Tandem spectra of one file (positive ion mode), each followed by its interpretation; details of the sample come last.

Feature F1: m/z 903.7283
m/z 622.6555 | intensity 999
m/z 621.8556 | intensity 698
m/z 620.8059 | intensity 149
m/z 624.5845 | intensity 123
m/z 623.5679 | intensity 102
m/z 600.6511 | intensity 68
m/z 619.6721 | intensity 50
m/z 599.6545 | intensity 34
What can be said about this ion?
Tentative composition C57H98NaO6+. What was isolated is the M+2 isotope of that ion. Observed at 26.9 min.

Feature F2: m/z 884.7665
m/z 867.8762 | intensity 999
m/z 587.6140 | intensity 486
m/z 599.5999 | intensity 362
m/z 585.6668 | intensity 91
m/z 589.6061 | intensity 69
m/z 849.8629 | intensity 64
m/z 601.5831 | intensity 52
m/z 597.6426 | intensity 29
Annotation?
Tentative composition C56H102NO6+. Some main peaks are unassigned, so the spectrum may be mixed. Observed at 27.1 min.

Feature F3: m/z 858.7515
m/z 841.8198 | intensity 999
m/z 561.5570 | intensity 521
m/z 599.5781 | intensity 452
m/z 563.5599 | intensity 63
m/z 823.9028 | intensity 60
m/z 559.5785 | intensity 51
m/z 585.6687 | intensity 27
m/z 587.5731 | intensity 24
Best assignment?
Ion formula C54H100NO6+; adduct and structure open. A better scan would help confirm this. Some main peaks are unassigned, so the spectrum may be mixed. Observed at 27.1 min.

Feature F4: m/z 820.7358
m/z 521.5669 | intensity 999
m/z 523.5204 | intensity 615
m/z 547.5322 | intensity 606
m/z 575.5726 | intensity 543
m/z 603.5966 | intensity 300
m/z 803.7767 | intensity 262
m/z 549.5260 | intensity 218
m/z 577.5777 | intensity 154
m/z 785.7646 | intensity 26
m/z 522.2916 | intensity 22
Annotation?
Ion formula C51H98NO6+; adduct and structure open. A better scan would help confirm this. Observed at 27.2 min.

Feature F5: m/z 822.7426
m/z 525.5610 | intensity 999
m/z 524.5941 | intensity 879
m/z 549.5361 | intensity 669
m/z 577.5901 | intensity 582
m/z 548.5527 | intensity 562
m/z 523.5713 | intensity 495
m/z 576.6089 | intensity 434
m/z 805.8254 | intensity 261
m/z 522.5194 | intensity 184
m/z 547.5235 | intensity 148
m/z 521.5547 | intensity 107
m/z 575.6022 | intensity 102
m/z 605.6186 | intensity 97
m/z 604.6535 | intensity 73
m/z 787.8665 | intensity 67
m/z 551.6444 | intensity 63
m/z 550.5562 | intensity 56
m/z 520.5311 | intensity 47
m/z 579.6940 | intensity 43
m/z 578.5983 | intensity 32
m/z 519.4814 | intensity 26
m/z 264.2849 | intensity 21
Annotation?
Tentative composition C51H98NO6+. What was isolated is the M+2 isotope of that ion. Observed at 27.3 min.

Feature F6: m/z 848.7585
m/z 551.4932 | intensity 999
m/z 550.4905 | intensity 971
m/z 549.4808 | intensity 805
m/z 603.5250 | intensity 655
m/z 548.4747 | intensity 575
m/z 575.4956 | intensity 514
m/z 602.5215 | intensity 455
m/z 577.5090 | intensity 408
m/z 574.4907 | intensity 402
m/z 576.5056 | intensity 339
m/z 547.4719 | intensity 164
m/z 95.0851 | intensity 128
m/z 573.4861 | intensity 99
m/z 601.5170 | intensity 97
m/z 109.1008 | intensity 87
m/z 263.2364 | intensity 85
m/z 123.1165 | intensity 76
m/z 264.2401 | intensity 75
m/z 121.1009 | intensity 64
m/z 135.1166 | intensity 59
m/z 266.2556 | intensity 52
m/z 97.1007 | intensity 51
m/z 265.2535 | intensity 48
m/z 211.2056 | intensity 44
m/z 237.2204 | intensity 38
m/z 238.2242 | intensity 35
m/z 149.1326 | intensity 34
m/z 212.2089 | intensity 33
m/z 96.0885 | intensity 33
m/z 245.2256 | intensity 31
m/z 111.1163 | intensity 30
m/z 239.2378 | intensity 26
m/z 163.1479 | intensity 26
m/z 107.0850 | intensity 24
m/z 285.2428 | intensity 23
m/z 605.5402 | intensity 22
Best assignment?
Ion formula C53H100NO6+; adduct and structure open. What was isolated is the M+2 isotope of that ion. Observed at 27.2 min.

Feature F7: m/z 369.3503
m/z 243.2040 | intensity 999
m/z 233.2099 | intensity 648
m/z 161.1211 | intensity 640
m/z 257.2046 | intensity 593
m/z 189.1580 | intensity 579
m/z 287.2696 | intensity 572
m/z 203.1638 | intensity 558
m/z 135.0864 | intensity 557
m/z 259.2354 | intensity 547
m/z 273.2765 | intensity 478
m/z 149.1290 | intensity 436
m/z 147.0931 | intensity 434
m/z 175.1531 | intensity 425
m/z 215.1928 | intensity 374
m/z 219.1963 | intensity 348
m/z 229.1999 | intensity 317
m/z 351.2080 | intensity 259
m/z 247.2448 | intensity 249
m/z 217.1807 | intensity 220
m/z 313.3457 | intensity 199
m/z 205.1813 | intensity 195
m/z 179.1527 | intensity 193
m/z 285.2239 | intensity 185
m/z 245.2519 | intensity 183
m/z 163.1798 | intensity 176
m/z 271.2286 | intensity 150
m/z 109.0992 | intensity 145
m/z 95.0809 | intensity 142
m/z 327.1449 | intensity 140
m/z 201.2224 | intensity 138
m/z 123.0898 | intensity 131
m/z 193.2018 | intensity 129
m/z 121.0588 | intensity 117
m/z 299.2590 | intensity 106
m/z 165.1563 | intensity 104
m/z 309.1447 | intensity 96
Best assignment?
Ion formula C27H45+; adduct and structure open. A better scan would help confirm this. Some main peaks are unassigned, so the spectrum may be mixed. Observed at 27.2 min.

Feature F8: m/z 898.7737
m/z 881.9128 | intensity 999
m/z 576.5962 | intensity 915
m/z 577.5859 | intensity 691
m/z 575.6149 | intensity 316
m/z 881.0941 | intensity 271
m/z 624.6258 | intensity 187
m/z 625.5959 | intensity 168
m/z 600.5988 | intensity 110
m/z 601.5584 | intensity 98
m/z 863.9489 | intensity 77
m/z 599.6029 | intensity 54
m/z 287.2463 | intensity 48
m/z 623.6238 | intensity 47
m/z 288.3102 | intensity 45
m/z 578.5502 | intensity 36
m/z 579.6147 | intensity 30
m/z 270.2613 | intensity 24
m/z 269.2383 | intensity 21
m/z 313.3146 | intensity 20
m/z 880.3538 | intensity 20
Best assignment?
Tentative composition C57H102NO6+. What was isolated is the M+2 isotope of that ion. Observed at 27.2 min.

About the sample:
Organism: Homo sapiens
Acquired on: LTQ Velos ETD
This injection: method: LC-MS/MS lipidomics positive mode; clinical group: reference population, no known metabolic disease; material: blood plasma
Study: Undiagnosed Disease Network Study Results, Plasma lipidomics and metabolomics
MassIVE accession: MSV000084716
